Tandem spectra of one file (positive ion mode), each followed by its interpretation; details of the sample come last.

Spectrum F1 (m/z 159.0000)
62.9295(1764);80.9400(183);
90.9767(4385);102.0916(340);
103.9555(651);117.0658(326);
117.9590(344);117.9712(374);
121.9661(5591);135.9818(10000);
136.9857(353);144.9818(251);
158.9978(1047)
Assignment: Reads as inorganic or metal-containing ion. Estimated probability 0.80. RT 450 s.

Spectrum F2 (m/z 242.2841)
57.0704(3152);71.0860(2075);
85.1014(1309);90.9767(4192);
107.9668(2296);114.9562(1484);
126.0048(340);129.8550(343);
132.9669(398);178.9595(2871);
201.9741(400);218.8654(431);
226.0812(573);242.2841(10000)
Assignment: The ion is C16H36N+. RT 446 s.

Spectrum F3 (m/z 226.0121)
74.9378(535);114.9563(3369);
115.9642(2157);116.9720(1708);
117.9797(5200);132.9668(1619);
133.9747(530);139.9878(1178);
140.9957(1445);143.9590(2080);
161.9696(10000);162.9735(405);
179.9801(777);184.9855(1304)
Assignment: Reads as inorganic or metal-containing ion. Estimated probability 0.80. RT 431 s.

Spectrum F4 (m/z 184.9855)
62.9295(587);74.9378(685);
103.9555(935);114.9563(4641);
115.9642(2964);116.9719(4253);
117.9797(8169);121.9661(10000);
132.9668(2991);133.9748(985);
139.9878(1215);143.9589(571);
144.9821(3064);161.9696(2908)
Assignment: Reads as inorganic or metal-containing ion. Estimated probability 0.80. RT 430 s.

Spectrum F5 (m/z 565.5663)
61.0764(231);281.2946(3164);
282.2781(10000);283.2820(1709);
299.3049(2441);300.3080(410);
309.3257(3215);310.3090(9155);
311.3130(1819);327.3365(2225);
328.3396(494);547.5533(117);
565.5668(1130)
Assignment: [M+H]+ of C36H72N2O2; probably N-[2-(hexadecanoylamino)ethyl]octadecanamide, CCCCCCCCCCCCCCCCCC(=O)NCCNC(=O)CCCCCCCCCCCCCCC or a near isomer. Likely class: Fatty Acyls. Estimated probability 0.73. RT 447 s.
Peaks:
- 281.2946: C18H37N2+
- 282.2781: C18H36NO+
- 299.3049: C18H39N2O+
- 309.3257: C20H41N2+
- 310.3090: C20H40NO+
- 327.3365: C20H43N2O+
- 565.5668: C36H73N2O2+ precursor
Structure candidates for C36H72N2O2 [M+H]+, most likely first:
- N-[2-(hexadecanoylamino)ethyl]octadecanamide, CCCCCCCCCCCCCCCCCC(=O)NCCNC(=O)CCCCCCCCCCCCCCC, p=73%
- other, p=27%

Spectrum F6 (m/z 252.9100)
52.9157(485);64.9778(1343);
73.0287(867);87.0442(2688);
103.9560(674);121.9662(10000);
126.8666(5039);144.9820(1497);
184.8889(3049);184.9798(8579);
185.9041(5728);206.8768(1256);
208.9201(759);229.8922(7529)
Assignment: Reads as inorganic or metal-containing ion. Estimated probability 0.80. RT 452 s.

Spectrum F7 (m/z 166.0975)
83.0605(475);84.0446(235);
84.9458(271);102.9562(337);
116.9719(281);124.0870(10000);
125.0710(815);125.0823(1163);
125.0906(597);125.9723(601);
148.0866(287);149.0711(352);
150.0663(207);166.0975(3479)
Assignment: Likely formula C8H11N3O ([M+H]+, ion C8H12N3O+). Estimated probability 0.87. RT 424 s.
Peaks:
- 83.0605: C4H7N2+
- 124.0870: C6H10N3+
- 125.0710: C6H9N2O+
- 166.0975: C8H12N3O+ precursor
Structure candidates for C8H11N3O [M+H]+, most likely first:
- N-(2,5-dimethylpyrimidin-4-yl)acetamide, CC(=O)Nc1nc(C)ncc1C (in silico), p=9%
- CC(=O)Nc1cnc(C)nc1C (in silico), p=4%
- CC(=O)Nc1nc(C)cnc1C (in silico), p=4%
- other, p=83%

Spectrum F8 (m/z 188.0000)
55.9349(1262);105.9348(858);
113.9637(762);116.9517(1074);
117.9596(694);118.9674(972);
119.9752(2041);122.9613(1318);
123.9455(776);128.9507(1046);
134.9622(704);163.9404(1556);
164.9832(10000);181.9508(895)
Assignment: Reads as inorganic or metal-containing ion. Estimated probability 0.80. RT 472 s.

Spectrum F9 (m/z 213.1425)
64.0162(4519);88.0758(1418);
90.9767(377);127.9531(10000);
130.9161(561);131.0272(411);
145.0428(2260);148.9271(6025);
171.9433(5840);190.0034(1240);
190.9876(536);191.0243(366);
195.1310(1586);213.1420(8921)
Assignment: Mass differences fit H2O to 195.1310. RT 451 s.

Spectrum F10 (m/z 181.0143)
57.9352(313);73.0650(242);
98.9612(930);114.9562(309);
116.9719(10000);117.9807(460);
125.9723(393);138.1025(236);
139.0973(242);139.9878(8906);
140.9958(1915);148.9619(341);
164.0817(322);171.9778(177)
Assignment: Reads as inorganic or metal-containing ion. Estimated probability 0.80. RT 431 s.

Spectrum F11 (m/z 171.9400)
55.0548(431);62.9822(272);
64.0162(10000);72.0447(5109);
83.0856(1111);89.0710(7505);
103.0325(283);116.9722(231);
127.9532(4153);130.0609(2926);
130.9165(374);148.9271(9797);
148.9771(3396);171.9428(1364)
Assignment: No annotation. RT 444 s.

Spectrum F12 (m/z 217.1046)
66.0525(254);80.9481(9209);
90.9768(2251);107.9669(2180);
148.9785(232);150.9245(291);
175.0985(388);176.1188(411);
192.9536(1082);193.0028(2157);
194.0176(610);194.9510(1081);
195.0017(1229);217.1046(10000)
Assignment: Reads as inorganic or metal-containing ion. A better scan would help confirm this. Estimated probability 0.76. RT 459 s.

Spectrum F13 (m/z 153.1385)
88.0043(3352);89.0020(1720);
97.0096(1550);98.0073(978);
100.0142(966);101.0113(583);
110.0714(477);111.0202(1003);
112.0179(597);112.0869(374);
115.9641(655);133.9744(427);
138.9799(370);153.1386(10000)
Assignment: Best ion formula, uncertain: C9H17N2+. A better scan would help confirm this. RT 447 s.

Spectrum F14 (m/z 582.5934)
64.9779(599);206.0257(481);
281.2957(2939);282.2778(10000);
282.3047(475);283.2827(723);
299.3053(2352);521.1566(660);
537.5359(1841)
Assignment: [M+NH4]+ of C36H72N2O2; probably N-[2-(hexadecanoylamino)ethyl]octadecanamide, CCCCCCCCCCCCCCCCCC(=O)NCCNC(=O)CCCCCCCCCCCCCCC or a near isomer. Estimated probability 0.70. RT 445 s.
Peaks:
- 281.2957: C18H37N2+
- 282.2778: C18H36NO+
- 299.3053: C18H39N2O+
- 537.5359: C34H69N2O2+
Structure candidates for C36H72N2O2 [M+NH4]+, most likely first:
- N-[2-(hexadecanoylamino)ethyl]octadecanamide, CCCCCCCCCCCCCCCCCC(=O)NCCNC(=O)CCCCCCCCCCCCCCC, p=70%
- other, p=30%

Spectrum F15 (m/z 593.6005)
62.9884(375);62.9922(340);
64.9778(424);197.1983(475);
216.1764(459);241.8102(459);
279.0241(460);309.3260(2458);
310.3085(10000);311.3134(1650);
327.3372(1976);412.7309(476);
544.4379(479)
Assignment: Best ion formula, uncertain: C38H77N2O2+. The call may need more than this one scan. Estimated probability 0.58. RT 447 s.
Peaks:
- 309.3260: C20H41N2+
- 310.3085: C20H40NO+
- 327.3372: C20H43N2O+
Structure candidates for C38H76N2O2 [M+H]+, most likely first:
- CCCCCCCCCCCCCCCCCC(=O)NCCNC(=O)CCCCCCCCCCCCCCCCC, p=36%
- other, p=64%

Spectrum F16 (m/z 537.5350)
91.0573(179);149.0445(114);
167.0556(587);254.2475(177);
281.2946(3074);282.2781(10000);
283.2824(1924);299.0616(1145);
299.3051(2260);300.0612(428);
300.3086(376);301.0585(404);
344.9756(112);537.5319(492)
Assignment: [M+H]+ of C34H68N2O2; probably N-[2-(hexadecanoylamino)ethyl]hexadecanamide, CCCCCCCCCCCCCCCC(=O)NCCNC(=O)CCCCCCCCCCCCCCC or a near isomer. Likely class: Fatty Acyls. Estimated probability 0.72. RT 438 s.
Peaks:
- 281.2946: C18H37N2+
- 282.2781: C18H36NO+
- 299.3051: C18H39N2O+
- 537.5319: C34H69N2O2+ precursor
Structure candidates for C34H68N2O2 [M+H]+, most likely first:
- N-[2-(hexadecanoylamino)ethyl]hexadecanamide, CCCCCCCCCCCCCCCC(=O)NCCNC(=O)CCCCCCCCCCCCCCC, p=72%
- 2-hexyl-N-[2-(2-hexyldecanoylamino)ethyl]decanamide, CCCCCCCCC(CCCCCC)C(=O)NCCNC(=O)C(CCCCCC)CCCCCCCC, p=4%
- other, p=24%

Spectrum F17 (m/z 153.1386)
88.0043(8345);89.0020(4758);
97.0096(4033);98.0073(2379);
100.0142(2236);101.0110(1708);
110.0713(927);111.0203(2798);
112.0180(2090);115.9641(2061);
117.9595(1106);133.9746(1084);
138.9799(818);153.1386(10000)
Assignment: Best ion formula, uncertain: C9H17N2+. A better scan would help confirm this. Much of the strong signal is not assigned to this ion. RT 437 s.

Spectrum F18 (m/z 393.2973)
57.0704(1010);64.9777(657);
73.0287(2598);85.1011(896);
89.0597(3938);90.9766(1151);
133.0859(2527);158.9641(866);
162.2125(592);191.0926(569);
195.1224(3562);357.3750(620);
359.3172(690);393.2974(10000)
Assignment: Best ion formula, uncertain: C22H42NaO4+. Estimated probability 0.51. RT 448 s.
Peaks:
- 57.0704: C4H9+
- 73.0287: C3H5O2+
- 85.1011: C6H13+
- 393.2974: C22H42NaO4+ precursor

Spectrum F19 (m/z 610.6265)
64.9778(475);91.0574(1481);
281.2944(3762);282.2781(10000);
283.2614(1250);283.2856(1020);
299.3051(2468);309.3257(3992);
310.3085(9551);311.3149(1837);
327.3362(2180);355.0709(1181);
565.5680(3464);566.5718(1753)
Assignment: Mass differences fit C2H7N to 565.5680. Candidate ion formulas, none certain: C38H80N3O2+ (73% of fragment height). RT 456 s.

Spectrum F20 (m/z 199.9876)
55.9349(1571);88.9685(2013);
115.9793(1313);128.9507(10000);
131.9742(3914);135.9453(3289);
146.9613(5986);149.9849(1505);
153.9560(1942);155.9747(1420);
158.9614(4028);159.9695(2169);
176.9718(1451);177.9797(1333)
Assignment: Reads as inorganic or metal-containing ion. Estimated probability 0.80. RT 469 s.

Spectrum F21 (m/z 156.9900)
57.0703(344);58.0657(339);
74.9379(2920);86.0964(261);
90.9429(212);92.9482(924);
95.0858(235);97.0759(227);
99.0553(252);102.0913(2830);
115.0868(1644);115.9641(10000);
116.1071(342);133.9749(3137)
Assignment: Reads as inorganic or metal-containing ion. A better scan would help confirm this. Estimated probability 0.69. RT 429 s.

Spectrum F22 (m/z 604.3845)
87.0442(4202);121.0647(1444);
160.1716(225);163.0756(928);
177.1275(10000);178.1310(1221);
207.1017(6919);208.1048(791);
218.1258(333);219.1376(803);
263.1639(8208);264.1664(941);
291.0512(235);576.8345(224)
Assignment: [M+NH4]+ of C34H50O8, probably Cc1cc(CCC(=O)OCCOCCOCCOC(=O)CCc2cc(C)c(O)c(C(C)(C)C)c2)cc(C(C)(C)C)c1O. Likely class: Benzene and substituted derivatives. Estimated probability 0.85. RT 439 s.
Peaks:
- 87.0442: C4H7O2+
- 121.0647: C8H9O+
- 163.0756: C10H11O2+
- 177.1275: C12H17O+ from *Cc1cc(C)c(O)c(C(C)(C)C)c1
- 207.1017: C12H15O3+
- 219.1376: C14H19O2+ from *C(=O)CCc1cc(C)c(O)c(C(C)(C)C)c1
- 263.1639: C16H23O3+ from *CCOC(=O)CCc1cc(C)c(O)c(C(C)(C)C)c1
Structure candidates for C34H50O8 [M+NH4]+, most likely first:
- Cc1cc(CCC(=O)OCCOCCOCCOC(=O)CCc2cc(C)c(O)c(C(C)(C)C)c2)cc(C(C)(C)C)c1O, p=85%
- other, p=15%

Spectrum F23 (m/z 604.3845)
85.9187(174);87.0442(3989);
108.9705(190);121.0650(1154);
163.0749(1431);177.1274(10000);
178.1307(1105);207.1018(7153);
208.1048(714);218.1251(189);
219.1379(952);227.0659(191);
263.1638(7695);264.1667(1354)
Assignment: [M+NH4]+ of C34H50O8, probably Cc1cc(CCC(=O)OCCOCCOCCOC(=O)CCc2cc(C)c(O)c(C(C)(C)C)c2)cc(C(C)(C)C)c1O. Likely class: Benzene and substituted derivatives. Estimated probability 0.85. RT 429 s.
Peaks:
- 87.0442: C4H7O2+
- 121.0650: C8H9O+
- 163.0749: C10H11O2+
- 177.1274: C12H17O+ from *Cc1cc(C)c(O)c(C(C)(C)C)c1
- 207.1018: C12H15O3+
- 219.1379: C14H19O2+ from *C(=O)CCc1cc(C)c(O)c(C(C)(C)C)c1
- 263.1638: C16H23O3+ from *CCOC(=O)CCc1cc(C)c(O)c(C(C)(C)C)c1
Structure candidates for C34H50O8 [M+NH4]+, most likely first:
- Cc1cc(CCC(=O)OCCOCCOCCOC(=O)CCc2cc(C)c(O)c(C(C)(C)C)c2)cc(C(C)(C)C)c1O, p=85%
- other, p=15%

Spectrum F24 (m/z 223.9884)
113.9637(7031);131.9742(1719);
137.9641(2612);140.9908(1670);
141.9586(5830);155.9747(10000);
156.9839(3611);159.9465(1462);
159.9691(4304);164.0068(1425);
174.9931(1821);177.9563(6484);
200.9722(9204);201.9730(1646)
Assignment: Reads as inorganic or metal-containing ion. Estimated probability 0.80. RT 463 s.

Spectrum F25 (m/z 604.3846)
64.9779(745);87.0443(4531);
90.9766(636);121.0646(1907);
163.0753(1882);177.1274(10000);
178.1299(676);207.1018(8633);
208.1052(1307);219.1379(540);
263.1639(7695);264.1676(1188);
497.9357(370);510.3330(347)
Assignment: [M+NH4]+ of C34H50O8, probably Cc1cc(CCC(=O)OCCOCCOCCOC(=O)CCc2cc(C)c(O)c(C(C)(C)C)c2)cc(C(C)(C)C)c1O. Likely class: Benzene and substituted derivatives. Estimated probability 0.85. RT 459 s.
Peaks:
- 87.0443: C4H7O2+
- 121.0646: C8H9O+
- 163.0753: C10H11O2+
- 177.1274: C12H17O+ from *Cc1cc(C)c(O)c(C(C)(C)C)c1
- 207.1018: C12H15O3+
- 219.1379: C14H19O2+ from *C(=O)CCc1cc(C)c(O)c(C(C)(C)C)c1
- 263.1639: C16H23O3+ from *CCOC(=O)CCc1cc(C)c(O)c(C(C)(C)C)c1
Structure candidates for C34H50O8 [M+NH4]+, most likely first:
- Cc1cc(CCC(=O)OCCOCCOCCOC(=O)CCc2cc(C)c(O)c(C(C)(C)C)c2)cc(C(C)(C)C)c1O, p=85%
- other, p=15%

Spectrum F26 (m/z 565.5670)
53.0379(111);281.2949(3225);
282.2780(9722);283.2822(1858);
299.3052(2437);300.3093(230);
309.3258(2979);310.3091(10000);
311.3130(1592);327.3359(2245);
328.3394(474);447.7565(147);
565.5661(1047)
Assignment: [M+H]+ of C36H72N2O2; probably N-[2-(hexadecanoylamino)ethyl]octadecanamide, CCCCCCCCCCCCCCCCCC(=O)NCCNC(=O)CCCCCCCCCCCCCCC or a near isomer. Likely class: Fatty Acyls. Estimated probability 0.73. RT 437 s.
Peaks:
- 281.2949: C18H37N2+
- 282.2780: C18H36NO+
- 299.3052: C18H39N2O+
- 309.3258: C20H41N2+
- 310.3091: C20H40NO+
- 327.3359: C20H43N2O+
- 565.5661: C36H73N2O2+ precursor
Structure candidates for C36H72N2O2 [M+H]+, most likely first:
- N-[2-(hexadecanoylamino)ethyl]octadecanamide, CCCCCCCCCCCCCCCCCC(=O)NCCNC(=O)CCCCCCCCCCCCCCC, p=73%
- other, p=27%

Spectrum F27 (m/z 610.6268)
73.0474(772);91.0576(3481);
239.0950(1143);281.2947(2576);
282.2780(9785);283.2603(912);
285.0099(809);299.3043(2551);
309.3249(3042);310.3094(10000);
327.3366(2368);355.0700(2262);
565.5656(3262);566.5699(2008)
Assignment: Best ion formula, uncertain: C38H80N3O2+. This ion alone may not settle the call. Estimated probability 0.79. RT 435 s.
Peaks:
- 281.2947: C18H37N2+
- 282.2780: C18H36NO+
- 299.3043: C18H39N2O+
- 309.3249: C20H41N2+
- 310.3094: C20H40NO+
- 327.3366: C20H43N2O+
- 565.5656: C36H73N2O2+

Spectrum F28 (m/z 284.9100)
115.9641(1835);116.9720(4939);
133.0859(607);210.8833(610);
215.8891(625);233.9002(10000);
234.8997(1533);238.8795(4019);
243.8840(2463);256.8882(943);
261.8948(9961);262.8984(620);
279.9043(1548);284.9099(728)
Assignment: Reads as inorganic or metal-containing ion. Estimated probability 0.80. RT 429 s.

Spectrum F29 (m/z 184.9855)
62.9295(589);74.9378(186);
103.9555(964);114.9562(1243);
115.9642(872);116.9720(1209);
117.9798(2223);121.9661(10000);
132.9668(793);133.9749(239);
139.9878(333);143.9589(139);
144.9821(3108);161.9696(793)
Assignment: Reads as inorganic or metal-containing ion. Estimated probability 0.80. RT 451 s.

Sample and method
Organism or sample type: Rattus norvegicus
MS platform: Q Exactive
Study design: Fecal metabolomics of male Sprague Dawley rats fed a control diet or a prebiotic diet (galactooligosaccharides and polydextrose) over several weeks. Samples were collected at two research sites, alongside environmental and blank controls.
Sample metadata: material: feces
Title: ONR RatStudy
Keywords: Sleep Deprivation
